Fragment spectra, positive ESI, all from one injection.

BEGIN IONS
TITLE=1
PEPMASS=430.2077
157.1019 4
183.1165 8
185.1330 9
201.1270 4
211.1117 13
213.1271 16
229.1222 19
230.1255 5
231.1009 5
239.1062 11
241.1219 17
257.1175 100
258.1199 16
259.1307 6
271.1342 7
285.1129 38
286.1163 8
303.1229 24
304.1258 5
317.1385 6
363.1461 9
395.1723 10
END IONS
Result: Ion C20H32NO9+, likely [M+NH4]+ of C20H28O9; structure open. Much of the strong signal is not assigned to this ion. RT = 3.5 min

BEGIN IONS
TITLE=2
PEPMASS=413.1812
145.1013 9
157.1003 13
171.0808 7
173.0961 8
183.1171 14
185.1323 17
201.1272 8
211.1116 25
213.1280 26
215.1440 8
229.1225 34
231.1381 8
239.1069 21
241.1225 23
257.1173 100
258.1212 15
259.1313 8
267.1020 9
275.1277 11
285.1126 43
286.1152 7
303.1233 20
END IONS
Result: Ion C20H29O9+, likely [M+H]+ of C20H28O9; structure open. Estimated probability 0.77. RT = 3.6 min.
Peaks:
  145.1013 C11H13+
  157.1003 C12H13+
  171.0808 C12H11O+
  173.0961 C12H13O+
  183.1171 C14H15+
  185.1323 C14H17+
  201.1272 C14H17O+
  211.1116 C15H15O+
  213.1280 C15H17O+
  229.1225 C15H17O2+
  231.1381 C15H19O2+
  259.1313 C16H19O3+
  267.1020 C17H15O3+
  275.1277 C16H19O4+
  285.1126 C17H17O4+
  303.1233 C17H19O5+

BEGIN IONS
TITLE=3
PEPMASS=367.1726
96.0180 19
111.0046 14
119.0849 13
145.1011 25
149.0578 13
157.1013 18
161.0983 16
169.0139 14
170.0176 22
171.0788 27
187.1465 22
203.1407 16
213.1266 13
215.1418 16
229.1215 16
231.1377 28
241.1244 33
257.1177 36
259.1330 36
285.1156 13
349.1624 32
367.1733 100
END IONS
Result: Ion formula probably C17H28NaO7+. Estimated probability 0.79. RT = 4.2 min.
Peaks:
  111.0046 C3H4NaO3+
  119.0849 C9H11+
  145.1011 C11H13+
  149.0578 C7H10NaO2+
  157.1013 C12H13+
  203.1407 C12H20NaO+
  213.1266 C15H17O+
  215.1418 C15H19O+
  229.1215 C15H17O2+
  231.1377 C15H19O2+
  257.1177 C16H17O3+
  259.1330 C16H19O3+
  349.1624 C17H26NaO6+ loss of H2O
  367.1733 C17H28NaO7+ (precursor)

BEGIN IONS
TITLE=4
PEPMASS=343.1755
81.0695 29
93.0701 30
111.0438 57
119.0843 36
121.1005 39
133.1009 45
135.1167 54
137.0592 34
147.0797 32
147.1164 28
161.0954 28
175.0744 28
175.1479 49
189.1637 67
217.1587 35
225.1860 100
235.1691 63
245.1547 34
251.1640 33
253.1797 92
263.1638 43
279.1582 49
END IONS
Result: Ion formula probably C17H27O7+. Estimated probability 0.57. RT = 3.6 min.
Peaks:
  81.0695 C6H9+
  93.0701 C7H9+
  111.0438 C6H7O2+
  119.0843 C9H11+
  121.1005 C9H13+
  133.1009 C10H13+
  135.1167 C10H15+
  147.0797 C10H11O+
  147.1164 C11H15+
  161.0954 C11H13O+
  175.0744 C11H11O2+
  175.1479 C13H19+
  189.1637 C14H21+
  217.1587 C15H21O+
  235.1691 C15H23O2+
  251.1640 C15H23O3+ loss of C2H4O4
  253.1797 C15H25O3+ loss of C2H2O4
  263.1638 C16H23O3+ loss of CH4O4
  279.1582 C16H23O4+ loss of CH2O2 + H2O

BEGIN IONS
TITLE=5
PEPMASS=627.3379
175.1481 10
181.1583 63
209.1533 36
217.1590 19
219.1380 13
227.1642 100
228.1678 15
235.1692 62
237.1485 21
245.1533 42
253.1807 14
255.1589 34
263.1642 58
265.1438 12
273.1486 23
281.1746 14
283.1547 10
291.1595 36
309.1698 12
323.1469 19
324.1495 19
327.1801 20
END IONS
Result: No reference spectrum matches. Formula candidates: C32H51O12+ 0.71. If right, neutral C32H50O12, [M+H]+. Under C32H51O12+: fragments: 327.1801 C17H27O6+, 323.1469 C17H23O6+, 309.1698 C17H25O5+, 291.1595 C17H23O4+, 283.1547 C15H23O5+, 281.1746 C16H25O4+, 273.1486 C17H21O3+, 265.1438 C15H21O4+, 263.1642 C16H23O3+, 255.1589 C14H23O4+, 245.1533 C16H21O2+, 237.1485 C14H21O3+, 235.1692 C15H23O2+, 227.1642 C13H23O3+, 219.1380 C14H19O2+, 217.1590 C15H21O+, 209.1533 C13H21O2+, 181.1583 C12H21O+, 175.1481 C13H19+. RT = 4.1 min

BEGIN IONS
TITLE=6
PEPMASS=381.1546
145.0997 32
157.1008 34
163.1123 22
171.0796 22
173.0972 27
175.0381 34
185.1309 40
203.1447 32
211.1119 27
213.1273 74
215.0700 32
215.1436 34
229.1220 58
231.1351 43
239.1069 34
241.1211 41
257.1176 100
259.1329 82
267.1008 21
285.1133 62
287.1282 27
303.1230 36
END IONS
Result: Ion C19H25O8+, likely [M+H]+ of C19H24O8; structure open. Estimated probability 0.77. RT = 3.7 min.
Peaks:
  157.1008 C12H13+
  163.1123 C11H15O+
  171.0796 C12H11O+
  175.0381 C10H7O3+
  211.1119 C15H15O+
  213.1273 C15H17O+
  215.0700 C13H11O3+
  215.1436 C15H19O+
  229.1220 C15H17O2+
  239.1069 C16H15O2+
  241.1211 C16H17O2+
  257.1176 C16H17O3+
  259.1329 C16H19O3+
  267.1008 C17H15O3+
  287.1282 C17H19O4+ loss of C2H6O4
  303.1230 C17H19O5+ loss of C2H6O3

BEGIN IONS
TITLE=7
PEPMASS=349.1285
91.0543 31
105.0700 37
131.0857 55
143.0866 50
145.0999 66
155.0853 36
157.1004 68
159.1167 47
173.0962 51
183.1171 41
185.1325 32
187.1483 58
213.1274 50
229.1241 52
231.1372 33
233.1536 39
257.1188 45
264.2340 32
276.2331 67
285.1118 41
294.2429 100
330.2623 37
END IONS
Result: Ion formula probably C18H21O7+. Estimated probability 0.59. RT = 3.6 min.
Peaks:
  91.0543 C7H7+
  105.0700 C8H9+
  131.0857 C10H11+
  145.0999 C11H13+
  155.0853 C12H11+
  157.1004 C12H13+
  159.1167 C12H15+
  173.0962 C12H13O+
  183.1171 C14H15+
  185.1325 C14H17+
  187.1483 C14H19+
  213.1274 C15H17O+
  231.1372 C15H19O2+
  233.1536 C15H21O2+
  285.1118 C17H17O4+ loss of CH2O2 + H2O

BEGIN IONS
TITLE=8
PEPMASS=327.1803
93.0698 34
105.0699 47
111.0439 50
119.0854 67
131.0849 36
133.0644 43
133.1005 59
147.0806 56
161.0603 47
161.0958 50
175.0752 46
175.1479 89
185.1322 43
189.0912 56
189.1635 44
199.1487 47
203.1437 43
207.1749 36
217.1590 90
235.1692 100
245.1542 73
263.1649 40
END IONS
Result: Ion C17H27O6+, likely [M+H]+ of C17H26O6; structure open. Estimated probability 0.84. RT = 4.1 min.
Peaks:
  93.0698 C7H9+
  105.0699 C8H9+
  111.0439 C6H7O2+
  119.0854 C9H11+
  131.0849 C10H11+
  133.0644 C9H9O+
  133.1005 C10H13+
  147.0806 C10H11O+
  161.0603 C10H9O2+
  161.0958 C11H13O+
  175.0752 C11H11O2+
  175.1479 C13H19+
  185.1322 C14H17+
  189.1635 C14H21+
  199.1487 C15H19+
  203.1437 C14H19O+
  207.1749 C14H23O+
  217.1590 C15H21O+
  235.1692 C15H23O2+ loss of C2H4O4
  245.1542 C16H21O2+ loss of CH6O4
  263.1649 C16H23O3+ loss of CH2O2 + H2O
Candidates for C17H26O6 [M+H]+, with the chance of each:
  2-(1-carboxyundec-10-enyl)-5-oxooxolane-2-carboxylic acid, C=CCCCCCCCCC(C(=O)O)C1(C(=O)O)CCC(=O)O1 (0.29)
  CCCCCCC1C=CC(C(C)C(=O)O)C(C(=O)O)C1C(=O)O (0.04)
  CCCCCCC1C=CC(CCC(=O)O)C(C(=O)O)C1C(=O)O (0.03)
  not listed (0.64)

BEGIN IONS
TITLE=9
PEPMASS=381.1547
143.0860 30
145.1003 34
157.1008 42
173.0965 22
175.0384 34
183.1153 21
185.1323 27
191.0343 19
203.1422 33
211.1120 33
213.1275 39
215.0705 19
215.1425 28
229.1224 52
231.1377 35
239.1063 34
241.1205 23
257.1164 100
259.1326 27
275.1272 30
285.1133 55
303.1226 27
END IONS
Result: Ion C19H25O8+, likely [M+H]+ of C19H24O8; structure open. Estimated probability 0.79. RT = 3.9 min.
Peaks:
  143.0860 C11H11+
  145.1003 C11H13+
  157.1008 C12H13+
  173.0965 C12H13O+
  175.0384 C10H7O3+
  185.1323 C14H17+
  191.0343 C10H7O4+
  203.1422 C14H19O+
  211.1120 C15H15O+
  213.1275 C15H17O+
  215.0705 C13H11O3+
  215.1425 C15H19O+
  229.1224 C15H17O2+
  231.1377 C15H19O2+
  239.1063 C16H15O2+
  241.1205 C16H17O2+
  257.1164 C16H17O3+
  259.1326 C16H19O3+
  275.1272 C16H19O4+
  303.1226 C17H19O5+ loss of C2H6O3

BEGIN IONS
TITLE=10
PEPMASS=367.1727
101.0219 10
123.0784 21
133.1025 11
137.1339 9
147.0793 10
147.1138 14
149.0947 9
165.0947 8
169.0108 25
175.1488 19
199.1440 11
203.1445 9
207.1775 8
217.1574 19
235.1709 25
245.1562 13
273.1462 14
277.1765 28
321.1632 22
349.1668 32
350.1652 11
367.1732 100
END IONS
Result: Ion formula probably C17H28NaO7+. RT = 4.1 min

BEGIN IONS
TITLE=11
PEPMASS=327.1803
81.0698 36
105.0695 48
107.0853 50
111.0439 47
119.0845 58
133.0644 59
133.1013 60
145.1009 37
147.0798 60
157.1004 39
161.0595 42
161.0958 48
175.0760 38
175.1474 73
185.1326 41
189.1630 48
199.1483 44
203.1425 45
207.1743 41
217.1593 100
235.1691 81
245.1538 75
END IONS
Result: Ion C17H27O6+, likely [M+H]+ of C17H26O6; structure open. Estimated probability 0.84. RT = 4.2 min.
Peaks:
  81.0698 C6H9+
  105.0695 C8H9+
  107.0853 C8H11+
  111.0439 C6H7O2+
  119.0845 C9H11+
  133.0644 C9H9O+
  133.1013 C10H13+
  145.1009 C11H13+
  147.0798 C10H11O+
  157.1004 C12H13+
  161.0595 C10H9O2+
  161.0958 C11H13O+
  175.1474 C13H19+
  185.1326 C14H17+
  189.1630 C14H21+
  199.1483 C15H19+
  203.1425 C14H19O+
  207.1743 C14H23O+
  217.1593 C15H21O+
  235.1691 C15H23O2+ loss of C2H4O4
  245.1538 C16H21O2+ loss of CH6O4
Candidates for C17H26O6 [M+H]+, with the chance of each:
  2-(1-carboxyundec-10-enyl)-5-oxooxolane-2-carboxylic acid, C=CCCCCCCCCC(C(=O)O)C1(C(=O)O)CCC(=O)O1 (0.29)
  CCCCCCC1C=CC(C(C)C(=O)O)C(C(=O)O)C1C(=O)O (0.04)
  CCCCCCC1C=CC(CCC(=O)O)C(C(=O)O)C1C(=O)O (0.03)
  not listed (0.64)

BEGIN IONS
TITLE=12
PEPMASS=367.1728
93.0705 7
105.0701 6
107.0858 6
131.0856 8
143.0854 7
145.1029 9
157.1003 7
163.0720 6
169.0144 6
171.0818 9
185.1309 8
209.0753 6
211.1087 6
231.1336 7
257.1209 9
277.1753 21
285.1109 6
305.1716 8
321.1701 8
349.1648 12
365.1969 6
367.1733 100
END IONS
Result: Ion formula probably C17H28NaO7+. Estimated probability 0.75. RT = 4.1 min.
Peaks:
  93.0705 C7H9+
  105.0701 C8H9+
  107.0858 C8H11+
  131.0856 C10H11+
  143.0854 C11H11+
  157.1003 C12H13+
  163.0720 C8H12NaO2+
  277.1753 C15H26NaO3+ loss of C2H2O4
  305.1716 C16H26NaO4+ loss of CH2O3
  367.1733 C17H28NaO7+ (precursor)

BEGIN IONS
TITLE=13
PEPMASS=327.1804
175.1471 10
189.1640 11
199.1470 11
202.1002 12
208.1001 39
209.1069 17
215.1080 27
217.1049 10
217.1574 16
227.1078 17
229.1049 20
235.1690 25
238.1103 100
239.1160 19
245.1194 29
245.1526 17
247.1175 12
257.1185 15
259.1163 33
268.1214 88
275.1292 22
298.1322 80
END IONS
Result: The ion is C17H27O6+. A better scan would help confirm this. Much of the strong signal is not assigned to this ion. RT = 4.1 min

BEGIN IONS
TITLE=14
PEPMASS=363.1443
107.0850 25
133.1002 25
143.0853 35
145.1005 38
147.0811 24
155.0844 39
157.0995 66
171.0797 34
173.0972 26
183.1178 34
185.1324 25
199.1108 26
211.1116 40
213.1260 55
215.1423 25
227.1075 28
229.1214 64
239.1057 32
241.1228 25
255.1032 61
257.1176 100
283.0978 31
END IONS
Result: Ion C19H23O7+, likely [M+H]+ of C19H22O7; structure open. Estimated probability 0.81. RT = 3.9 min.
Peaks:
  107.0850 C8H11+
  133.1002 C10H13+
  143.0853 C11H11+
  145.1005 C11H13+
  147.0811 C10H11O+
  155.0844 C12H11+
  171.0797 C12H11O+
  185.1324 C14H17+
  199.1108 C14H15O+
  211.1116 C15H15O+
  213.1260 C15H17O+
  215.1423 C15H19O+
  229.1214 C15H17O2+
  239.1057 C16H15O2+
  241.1228 C16H17O2+
  257.1176 C16H17O3+

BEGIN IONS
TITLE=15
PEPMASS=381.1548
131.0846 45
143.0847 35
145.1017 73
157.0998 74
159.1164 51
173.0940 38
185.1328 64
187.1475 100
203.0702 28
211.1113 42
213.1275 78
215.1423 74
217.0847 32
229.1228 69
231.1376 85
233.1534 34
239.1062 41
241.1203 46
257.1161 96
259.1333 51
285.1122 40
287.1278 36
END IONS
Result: Ion C19H25O8+, likely [M+H]+ of C19H24O8; structure open. Estimated probability 0.77. RT = 3.7 min.
Peaks:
  131.0846 C10H11+
  143.0847 C11H11+
  145.1017 C11H13+
  157.0998 C12H13+
  159.1164 C12H15+
  185.1328 C14H17+
  187.1475 C14H19+
  203.0702 C12H11O3+
  211.1113 C15H15O+
  213.1275 C15H17O+
  215.1423 C15H19O+
  217.0847 C13H13O3+
  229.1228 C15H17O2+
  231.1376 C15H19O2+
  233.1534 C15H21O2+
  239.1062 C16H15O2+
  257.1161 C16H17O3+
  259.1333 C16H19O3+
  285.1122 C17H17O4+ loss of C2H8O4
  287.1278 C17H19O4+ loss of C2H6O4

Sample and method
Source: Tetracladium marchalianum
MS platform: impact HD
Preparation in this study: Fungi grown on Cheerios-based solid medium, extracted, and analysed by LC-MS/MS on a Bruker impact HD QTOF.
Material: fungal culture extract
Medium: Cheerios-based medium
Project: Metabolomic fungi samples grown on a Cheerios-based medium UPDATED
